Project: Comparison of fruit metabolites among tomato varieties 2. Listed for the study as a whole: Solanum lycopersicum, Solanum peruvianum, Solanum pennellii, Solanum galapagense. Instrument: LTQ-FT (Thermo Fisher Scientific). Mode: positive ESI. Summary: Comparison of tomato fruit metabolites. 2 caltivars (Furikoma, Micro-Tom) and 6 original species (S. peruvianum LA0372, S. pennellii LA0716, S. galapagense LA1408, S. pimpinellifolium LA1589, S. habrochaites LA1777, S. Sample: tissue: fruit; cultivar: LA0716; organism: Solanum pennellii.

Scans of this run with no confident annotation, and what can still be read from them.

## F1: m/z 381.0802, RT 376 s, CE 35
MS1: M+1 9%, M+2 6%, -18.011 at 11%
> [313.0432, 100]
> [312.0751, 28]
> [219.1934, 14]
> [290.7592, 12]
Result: Likely inorganic or metal-containing ion. A better scan would help confirm this.

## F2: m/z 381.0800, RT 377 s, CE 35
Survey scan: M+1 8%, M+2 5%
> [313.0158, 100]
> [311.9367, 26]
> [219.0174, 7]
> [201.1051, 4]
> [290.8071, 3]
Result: Likely inorganic or metal-containing ion. A better scan would help confirm this.

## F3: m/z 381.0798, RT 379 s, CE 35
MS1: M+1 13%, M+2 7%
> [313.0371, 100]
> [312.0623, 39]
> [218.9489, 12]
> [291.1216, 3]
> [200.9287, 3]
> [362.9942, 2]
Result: Likely inorganic or metal-containing ion. A better scan would help confirm this.

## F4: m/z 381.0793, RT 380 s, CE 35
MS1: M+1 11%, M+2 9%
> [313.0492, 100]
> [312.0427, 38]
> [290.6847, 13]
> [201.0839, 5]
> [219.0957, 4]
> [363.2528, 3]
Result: Likely inorganic or metal-containing ion. A better scan would help confirm this.

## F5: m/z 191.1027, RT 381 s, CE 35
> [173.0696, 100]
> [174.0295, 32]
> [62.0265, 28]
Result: Ion formula probably C7H15N2O4+. A better scan would help confirm this.

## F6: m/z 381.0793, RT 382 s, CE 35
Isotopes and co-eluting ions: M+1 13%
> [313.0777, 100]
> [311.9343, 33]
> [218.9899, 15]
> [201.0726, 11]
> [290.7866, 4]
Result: Likely inorganic or metal-containing ion. A better scan would help confirm this.

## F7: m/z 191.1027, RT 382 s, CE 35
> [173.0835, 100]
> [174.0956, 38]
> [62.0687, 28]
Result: Ion formula probably C7H15N2O4+. A better scan would help confirm this. Much of the strong signal is not assigned to this ion.

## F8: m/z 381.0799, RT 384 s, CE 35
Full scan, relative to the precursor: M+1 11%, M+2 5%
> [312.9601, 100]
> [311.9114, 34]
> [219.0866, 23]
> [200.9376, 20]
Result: Likely inorganic or metal-containing ion.

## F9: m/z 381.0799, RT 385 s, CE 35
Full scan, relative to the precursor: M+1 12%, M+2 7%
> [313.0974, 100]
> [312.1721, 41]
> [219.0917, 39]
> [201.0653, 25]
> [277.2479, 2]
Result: Likely inorganic or metal-containing ion. A better scan would help confirm this.

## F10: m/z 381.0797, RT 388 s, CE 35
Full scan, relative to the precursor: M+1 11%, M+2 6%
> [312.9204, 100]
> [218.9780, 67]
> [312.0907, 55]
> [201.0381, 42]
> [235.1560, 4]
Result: Likely inorganic or metal-containing ion. A better scan would help confirm this.

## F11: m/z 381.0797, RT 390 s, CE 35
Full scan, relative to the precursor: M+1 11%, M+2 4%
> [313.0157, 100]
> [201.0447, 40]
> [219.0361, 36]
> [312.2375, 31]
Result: Likely inorganic or metal-containing ion. A better scan would help confirm this.

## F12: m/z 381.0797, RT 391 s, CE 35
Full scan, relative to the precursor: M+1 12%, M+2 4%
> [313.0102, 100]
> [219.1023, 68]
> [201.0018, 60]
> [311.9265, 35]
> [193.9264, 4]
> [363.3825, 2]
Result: Ion formula probably C18H19Cl2N2O3+. Much of the strong signal is not assigned to this ion.

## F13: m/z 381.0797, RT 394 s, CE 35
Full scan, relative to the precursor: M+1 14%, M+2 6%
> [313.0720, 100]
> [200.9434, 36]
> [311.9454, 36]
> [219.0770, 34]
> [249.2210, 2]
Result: Likely inorganic or metal-containing ion. A better scan would help confirm this.

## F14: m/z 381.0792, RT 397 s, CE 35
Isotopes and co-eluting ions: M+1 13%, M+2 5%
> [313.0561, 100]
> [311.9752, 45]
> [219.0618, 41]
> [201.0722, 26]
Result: Likely inorganic or metal-containing ion. A better scan would help confirm this.

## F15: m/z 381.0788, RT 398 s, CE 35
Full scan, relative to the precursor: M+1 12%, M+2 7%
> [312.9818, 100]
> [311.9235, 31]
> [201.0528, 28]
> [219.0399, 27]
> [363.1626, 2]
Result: Likely inorganic or metal-containing ion. A better scan would help confirm this.

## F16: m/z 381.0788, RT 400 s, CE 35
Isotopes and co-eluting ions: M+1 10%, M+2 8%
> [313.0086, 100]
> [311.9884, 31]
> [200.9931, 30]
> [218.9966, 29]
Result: Likely inorganic or metal-containing ion. A better scan would help confirm this.

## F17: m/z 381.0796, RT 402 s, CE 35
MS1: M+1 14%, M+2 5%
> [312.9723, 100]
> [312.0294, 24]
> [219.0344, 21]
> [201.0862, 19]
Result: Likely inorganic or metal-containing ion. A better scan would help confirm this.

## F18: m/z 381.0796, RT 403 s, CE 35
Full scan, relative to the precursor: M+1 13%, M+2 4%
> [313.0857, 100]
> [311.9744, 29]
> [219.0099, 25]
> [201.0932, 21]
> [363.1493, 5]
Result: Likely inorganic or metal-containing ion. A better scan would help confirm this.

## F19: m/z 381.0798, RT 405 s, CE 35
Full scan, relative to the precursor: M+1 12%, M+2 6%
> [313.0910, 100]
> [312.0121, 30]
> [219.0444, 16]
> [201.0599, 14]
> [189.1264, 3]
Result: Likely inorganic or metal-containing ion. A better scan would help confirm this.

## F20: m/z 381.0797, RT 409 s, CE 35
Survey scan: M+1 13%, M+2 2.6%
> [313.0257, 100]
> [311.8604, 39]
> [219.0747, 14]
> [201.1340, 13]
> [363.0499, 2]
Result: Likely inorganic or metal-containing ion. A better scan would help confirm this.

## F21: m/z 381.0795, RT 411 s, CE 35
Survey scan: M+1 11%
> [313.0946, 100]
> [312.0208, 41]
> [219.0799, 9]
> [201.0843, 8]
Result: Likely inorganic or metal-containing ion. A better scan would help confirm this.

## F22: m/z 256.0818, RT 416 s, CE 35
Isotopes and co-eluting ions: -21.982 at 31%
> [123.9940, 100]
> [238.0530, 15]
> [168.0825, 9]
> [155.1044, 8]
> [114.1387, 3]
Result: Ion formula probably C11H14NO6+. A better scan would help confirm this. Much of the strong signal is not assigned to this ion.

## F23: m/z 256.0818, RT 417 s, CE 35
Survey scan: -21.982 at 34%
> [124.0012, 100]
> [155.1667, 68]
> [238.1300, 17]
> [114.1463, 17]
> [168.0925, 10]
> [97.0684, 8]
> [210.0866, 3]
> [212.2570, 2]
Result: Ion formula probably C11H14NO6+. A better scan would help confirm this. Much of the strong signal is not assigned to this ion.

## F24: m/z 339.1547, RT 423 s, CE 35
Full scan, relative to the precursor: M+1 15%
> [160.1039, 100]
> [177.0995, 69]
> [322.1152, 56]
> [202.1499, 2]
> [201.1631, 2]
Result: Losses from the precursor: C6H10O5 to 177.0995. The ion is C16H23N2O6+. A better scan would help confirm this.

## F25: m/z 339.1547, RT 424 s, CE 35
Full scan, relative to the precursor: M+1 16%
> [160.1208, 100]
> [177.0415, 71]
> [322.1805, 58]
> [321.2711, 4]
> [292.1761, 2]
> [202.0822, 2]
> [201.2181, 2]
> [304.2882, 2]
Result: Ion C16H23N2O6+, likely [M+H]+ of C16H22N2O6; structure open. A better scan would help confirm this.
Possible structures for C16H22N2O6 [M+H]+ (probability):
  8% NCCc1c[nH]c2ccc(OC3OC(CO)C(O)C(O)C3O)cc12 (in silico)
  3% NCCc1cn(C2CC(O)C(O)C(O)(CO)O2)c2ccc(O)cc12
  89% something else

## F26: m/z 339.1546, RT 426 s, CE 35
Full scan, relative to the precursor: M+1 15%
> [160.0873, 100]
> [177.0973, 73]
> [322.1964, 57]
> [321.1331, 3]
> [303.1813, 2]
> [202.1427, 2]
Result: The ion is C16H23N2O6+. A better scan would help confirm this. Much of the strong signal is not assigned to this ion.

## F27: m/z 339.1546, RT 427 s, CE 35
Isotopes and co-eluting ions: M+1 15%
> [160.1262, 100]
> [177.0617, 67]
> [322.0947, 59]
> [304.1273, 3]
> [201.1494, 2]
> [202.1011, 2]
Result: Ion C16H23N2O6+, likely [M+H]+ of C16H22N2O6; structure open. A better scan would help confirm this.
Possible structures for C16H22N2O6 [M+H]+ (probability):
  8% NCCc1c[nH]c2ccc(OC3OC(CO)C(O)C(O)C3O)cc12 (in silico)
  3% NCCc1cn(C2CC(O)C(O)C(O)(CO)O2)c2ccc(O)cc12
  89% something else

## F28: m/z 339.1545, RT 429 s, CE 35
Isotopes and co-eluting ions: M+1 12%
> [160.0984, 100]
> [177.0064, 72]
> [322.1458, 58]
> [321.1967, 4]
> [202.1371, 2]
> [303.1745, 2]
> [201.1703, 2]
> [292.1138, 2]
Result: Ion C16H23N2O6+, likely [M+H]+ of C16H22N2O6; structure open. A better scan would help confirm this.
Possible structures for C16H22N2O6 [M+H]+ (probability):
  8% NCCc1c[nH]c2ccc(OC3OC(CO)C(O)C(O)C3O)cc12 (in silico)
  3% NCCc1cn(C2CC(O)C(O)C(O)(CO)O2)c2ccc(O)cc12
  89% something else

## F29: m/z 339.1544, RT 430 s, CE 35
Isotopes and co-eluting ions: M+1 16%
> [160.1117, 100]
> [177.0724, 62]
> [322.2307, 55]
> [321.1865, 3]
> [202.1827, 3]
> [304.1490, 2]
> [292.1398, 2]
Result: The ion is C16H23N2O6+. A better scan would help confirm this. Much of the strong signal is not assigned to this ion.
